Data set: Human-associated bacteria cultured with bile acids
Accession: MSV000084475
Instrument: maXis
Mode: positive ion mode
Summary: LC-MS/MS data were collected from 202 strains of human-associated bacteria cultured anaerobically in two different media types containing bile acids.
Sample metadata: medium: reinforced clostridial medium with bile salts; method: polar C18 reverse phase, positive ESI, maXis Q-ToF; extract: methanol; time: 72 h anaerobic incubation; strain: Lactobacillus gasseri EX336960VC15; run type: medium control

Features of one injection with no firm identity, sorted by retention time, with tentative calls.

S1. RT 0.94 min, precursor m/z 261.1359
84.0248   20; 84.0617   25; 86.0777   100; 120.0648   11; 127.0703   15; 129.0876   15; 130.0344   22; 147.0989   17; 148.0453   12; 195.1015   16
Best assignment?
No confident formula. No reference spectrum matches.

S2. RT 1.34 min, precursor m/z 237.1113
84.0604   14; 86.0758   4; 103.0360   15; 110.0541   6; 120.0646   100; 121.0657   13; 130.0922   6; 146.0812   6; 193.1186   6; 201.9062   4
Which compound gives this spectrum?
No confident formula. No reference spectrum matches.

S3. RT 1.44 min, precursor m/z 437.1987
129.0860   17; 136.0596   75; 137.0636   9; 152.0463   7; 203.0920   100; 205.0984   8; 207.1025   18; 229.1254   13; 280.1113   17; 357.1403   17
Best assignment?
No confident formula. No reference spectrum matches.

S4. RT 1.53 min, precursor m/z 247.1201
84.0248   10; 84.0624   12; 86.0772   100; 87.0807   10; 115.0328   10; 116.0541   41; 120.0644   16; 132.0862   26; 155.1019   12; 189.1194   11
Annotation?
No confident formula. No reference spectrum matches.

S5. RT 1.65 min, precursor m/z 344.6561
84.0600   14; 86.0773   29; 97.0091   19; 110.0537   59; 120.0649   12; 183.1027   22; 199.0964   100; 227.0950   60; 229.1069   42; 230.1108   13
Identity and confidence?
By mass alone: 120.0649 C4H10NO3+. No confident formula. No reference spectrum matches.
